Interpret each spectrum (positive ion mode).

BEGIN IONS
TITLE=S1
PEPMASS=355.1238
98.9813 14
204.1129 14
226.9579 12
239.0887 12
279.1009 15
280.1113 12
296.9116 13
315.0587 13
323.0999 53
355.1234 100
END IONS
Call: Tentative composition C17H20N2NaO5+. This scan alone may not settle the call. Elutes at 3.2 min.

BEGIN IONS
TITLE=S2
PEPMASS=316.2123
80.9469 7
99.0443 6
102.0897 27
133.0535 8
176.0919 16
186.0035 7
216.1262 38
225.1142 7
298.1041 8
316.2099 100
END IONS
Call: Tentative composition C16H30NO5+. This scan alone may not settle the call. Elutes at 1.7 min.

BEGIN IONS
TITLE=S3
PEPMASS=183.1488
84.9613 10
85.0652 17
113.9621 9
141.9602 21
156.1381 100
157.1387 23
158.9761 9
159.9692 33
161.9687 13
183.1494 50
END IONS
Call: Likely formula C10H18N2O ([M+H]+, ion C10H19N2O+). This scan alone may not settle the call. Elutes at 3.1 min.
Fragment ions: 183.1494 = C10H19N2O+ precursor; 156.1381 = C9H18NO+ (HCN lost); 85.0652 = C5H9O+ (C5H10N2 lost)

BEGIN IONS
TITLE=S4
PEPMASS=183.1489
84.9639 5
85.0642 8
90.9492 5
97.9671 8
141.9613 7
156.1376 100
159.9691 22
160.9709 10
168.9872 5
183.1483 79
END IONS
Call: Likely formula C10H18N2O ([M+H]+, ion C10H19N2O+). This scan alone may not settle the call. Elutes at 3.1 min.
Fragment ions: 183.1483 = C10H19N2O+ precursor; 156.1376 = C9H18NO+ (HCN lost); 85.0642 = C5H9O+ (C5H10N2 lost)

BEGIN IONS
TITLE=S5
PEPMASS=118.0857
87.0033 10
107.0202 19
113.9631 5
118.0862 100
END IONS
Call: Tentative composition C5H12NO2+. Elutes at 1.6 min.

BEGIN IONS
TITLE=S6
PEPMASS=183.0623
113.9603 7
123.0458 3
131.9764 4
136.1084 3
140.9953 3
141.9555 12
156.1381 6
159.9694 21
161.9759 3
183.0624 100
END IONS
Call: Tentative composition C7H12NaO4+. Elutes at 2.5 min.

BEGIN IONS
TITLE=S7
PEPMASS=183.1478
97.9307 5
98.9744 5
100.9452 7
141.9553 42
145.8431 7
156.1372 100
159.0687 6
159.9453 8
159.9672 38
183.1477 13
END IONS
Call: Tentative composition C10H19N2O+. Elutes at 3.0 min.
Fragment ions: 183.1477 = C10H19N2O+ precursor; 156.1372 = C9H18NO+ (HCN lost)

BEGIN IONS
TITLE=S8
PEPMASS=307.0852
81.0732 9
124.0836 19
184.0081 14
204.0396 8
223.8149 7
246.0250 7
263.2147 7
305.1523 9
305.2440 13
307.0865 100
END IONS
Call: Ion formula C13H15N4O3S+; adduct and structure open. This scan alone may not settle the call. Elutes at 2.0 min.

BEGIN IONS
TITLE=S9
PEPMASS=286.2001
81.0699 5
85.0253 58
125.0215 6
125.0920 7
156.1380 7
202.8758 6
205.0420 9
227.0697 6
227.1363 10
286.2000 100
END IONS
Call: Ion formula C15H28NO4+; adduct and structure open. Elutes at 3.0 min.

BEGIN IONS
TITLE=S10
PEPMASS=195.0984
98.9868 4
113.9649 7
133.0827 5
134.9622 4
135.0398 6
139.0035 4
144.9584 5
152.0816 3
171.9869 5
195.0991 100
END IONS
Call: Tentative composition C9H16NaO3+. This scan alone may not settle the call. Elutes at 1.6 min.

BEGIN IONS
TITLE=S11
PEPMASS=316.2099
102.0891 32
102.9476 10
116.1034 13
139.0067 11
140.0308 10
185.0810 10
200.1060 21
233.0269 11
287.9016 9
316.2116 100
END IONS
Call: Tentative composition C16H30NO5+. This scan alone may not settle the call. Elutes at 1.6 min.

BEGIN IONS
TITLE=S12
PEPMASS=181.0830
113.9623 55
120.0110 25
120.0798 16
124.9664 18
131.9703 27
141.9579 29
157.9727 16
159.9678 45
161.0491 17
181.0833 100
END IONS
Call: Likely inorganic or metal-containing ion. This scan alone may not settle the call. Elutes at 1.6 min.

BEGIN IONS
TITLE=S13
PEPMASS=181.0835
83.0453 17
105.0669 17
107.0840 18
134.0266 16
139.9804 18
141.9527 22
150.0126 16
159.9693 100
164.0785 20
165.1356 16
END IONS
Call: Likely inorganic or metal-containing ion. This scan alone may not settle the call. Elutes at 2.8 min.

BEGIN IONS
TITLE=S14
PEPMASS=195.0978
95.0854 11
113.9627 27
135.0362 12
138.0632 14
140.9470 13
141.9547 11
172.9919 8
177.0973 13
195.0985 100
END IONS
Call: Tentative composition C9H16NaO3+. This scan alone may not settle the call. Elutes at 1.9 min.

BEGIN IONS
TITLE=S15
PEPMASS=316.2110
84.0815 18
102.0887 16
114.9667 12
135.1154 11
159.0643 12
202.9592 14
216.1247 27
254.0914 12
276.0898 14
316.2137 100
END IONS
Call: Small ions: 135.1154 C10H15+. Elutes at 1.6 min.

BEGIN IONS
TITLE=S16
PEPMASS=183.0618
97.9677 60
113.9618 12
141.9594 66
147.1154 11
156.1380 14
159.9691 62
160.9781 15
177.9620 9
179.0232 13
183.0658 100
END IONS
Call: Likely inorganic or metal-containing ion. This scan alone may not settle the call. Elutes at 2.4 min.

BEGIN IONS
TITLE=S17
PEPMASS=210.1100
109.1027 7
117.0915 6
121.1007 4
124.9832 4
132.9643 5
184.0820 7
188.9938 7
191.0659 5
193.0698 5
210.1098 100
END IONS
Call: Tentative composition C9H17NNaO3+. This scan alone may not settle the call. Elutes at 2.2 min.

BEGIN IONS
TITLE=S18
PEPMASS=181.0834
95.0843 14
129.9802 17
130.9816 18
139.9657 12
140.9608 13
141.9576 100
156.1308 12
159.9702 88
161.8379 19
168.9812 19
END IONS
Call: Likely inorganic or metal-containing ion. This scan alone may not settle the call. Elutes at 2.7 min.

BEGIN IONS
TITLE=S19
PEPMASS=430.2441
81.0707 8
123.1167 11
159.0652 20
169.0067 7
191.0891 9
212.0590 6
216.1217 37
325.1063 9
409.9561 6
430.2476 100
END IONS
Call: Small ions: 123.1167 C9H15+. Elutes at 2.7 min.

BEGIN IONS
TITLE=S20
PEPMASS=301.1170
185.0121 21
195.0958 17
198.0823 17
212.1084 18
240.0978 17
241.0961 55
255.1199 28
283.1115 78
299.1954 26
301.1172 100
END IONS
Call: Ion formula C16H17N2O4+; adduct and structure open. This scan alone may not settle the call. Some main peaks are unassigned, so the spectrum may be mixed. Elutes at 3.4 min.

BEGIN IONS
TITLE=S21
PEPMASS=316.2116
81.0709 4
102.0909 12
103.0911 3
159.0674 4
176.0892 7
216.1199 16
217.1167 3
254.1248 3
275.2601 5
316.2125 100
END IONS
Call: Tentative composition C16H30NO5+. Elutes at 1.7 min.

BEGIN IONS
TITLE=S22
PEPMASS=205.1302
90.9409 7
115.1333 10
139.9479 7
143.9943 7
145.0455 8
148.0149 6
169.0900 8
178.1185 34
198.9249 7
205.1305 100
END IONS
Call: Ion formula C10H18N2NaO+; adduct and structure open. This scan alone may not settle the call. Elutes at 3.1 min.

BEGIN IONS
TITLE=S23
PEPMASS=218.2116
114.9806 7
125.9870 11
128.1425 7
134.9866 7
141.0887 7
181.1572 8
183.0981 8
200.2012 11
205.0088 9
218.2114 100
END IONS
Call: Tentative composition C12H28NO2+. Elutes at 3.0 min.

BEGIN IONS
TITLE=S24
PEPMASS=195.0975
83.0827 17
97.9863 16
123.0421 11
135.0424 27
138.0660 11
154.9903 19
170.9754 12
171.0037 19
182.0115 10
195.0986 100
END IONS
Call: Tentative composition C9H16NaO3+. This scan alone may not settle the call. Elutes at 3.3 min.

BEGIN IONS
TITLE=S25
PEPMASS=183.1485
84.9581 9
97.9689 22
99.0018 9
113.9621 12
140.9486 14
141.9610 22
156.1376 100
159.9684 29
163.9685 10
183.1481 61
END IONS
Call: Likely formula C10H18N2O ([M+H]+, ion C10H19N2O+). This scan alone may not settle the call. Elutes at 3.1 min.
Fragment ions: 183.1481 = C10H19N2O+ precursor; 156.1376 = C9H18NO+ (HCN lost)

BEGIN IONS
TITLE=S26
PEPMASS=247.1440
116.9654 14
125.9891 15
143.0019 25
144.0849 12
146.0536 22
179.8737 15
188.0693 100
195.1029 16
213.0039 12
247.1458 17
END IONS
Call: Ion formula C14H19N2O2+; adduct and structure open. Elutes at 1.7 min.

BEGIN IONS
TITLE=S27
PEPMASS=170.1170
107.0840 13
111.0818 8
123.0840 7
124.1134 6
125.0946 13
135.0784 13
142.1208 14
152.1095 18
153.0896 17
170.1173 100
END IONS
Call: Ion formula C9H16NO2+; adduct and structure open. This scan alone may not settle the call. Elutes at 2.2 min.

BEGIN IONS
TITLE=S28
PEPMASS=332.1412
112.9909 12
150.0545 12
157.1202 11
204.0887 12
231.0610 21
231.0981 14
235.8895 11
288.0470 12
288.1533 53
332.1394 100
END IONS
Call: Likely formula C17H18FN3O3 ([M+H]+, ion C17H19FN3O3+). Elutes at 2.1 min.

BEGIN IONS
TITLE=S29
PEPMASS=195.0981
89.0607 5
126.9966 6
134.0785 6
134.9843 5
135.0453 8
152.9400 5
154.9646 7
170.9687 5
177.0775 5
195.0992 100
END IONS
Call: Tentative composition C9H16NaO3+. This scan alone may not settle the call. Elutes at 1.6 min.

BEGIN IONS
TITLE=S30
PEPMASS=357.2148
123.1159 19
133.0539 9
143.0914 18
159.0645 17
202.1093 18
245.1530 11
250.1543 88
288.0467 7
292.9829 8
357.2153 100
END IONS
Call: Small ions: 143.0914 C5H11N4O+, 123.1159 C9H15+. Elutes at 2.8 min.

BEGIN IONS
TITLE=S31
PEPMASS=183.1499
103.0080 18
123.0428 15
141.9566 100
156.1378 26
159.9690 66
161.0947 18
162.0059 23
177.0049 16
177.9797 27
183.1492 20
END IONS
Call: Ion formula C10H19N2O+; adduct and structure open. This scan alone may not settle the call. Some main peaks are unassigned, so the spectrum may be mixed. Elutes at 3.2 min.

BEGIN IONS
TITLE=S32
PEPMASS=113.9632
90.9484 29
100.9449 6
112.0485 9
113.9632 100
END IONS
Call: Likely iron adduct ion: FeC2H4NO+. This scan alone may not settle the call. Elutes at 1.8 min.

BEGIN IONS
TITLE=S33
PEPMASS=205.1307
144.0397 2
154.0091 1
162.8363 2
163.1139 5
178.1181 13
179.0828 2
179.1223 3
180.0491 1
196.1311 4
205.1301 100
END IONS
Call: Ion formula C10H18N2NaO+; adduct and structure open. This scan alone may not settle the call. Elutes at 3.1 min.

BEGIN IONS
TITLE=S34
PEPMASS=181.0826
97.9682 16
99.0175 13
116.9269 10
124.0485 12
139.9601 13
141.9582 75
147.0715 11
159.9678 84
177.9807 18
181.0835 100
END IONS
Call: Likely inorganic or metal-containing ion. This scan alone may not settle the call. Elutes at 1.6 min.

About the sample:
MS platform: maXis 4G
Run type: blank
Study: Nobel twin study blood plasma
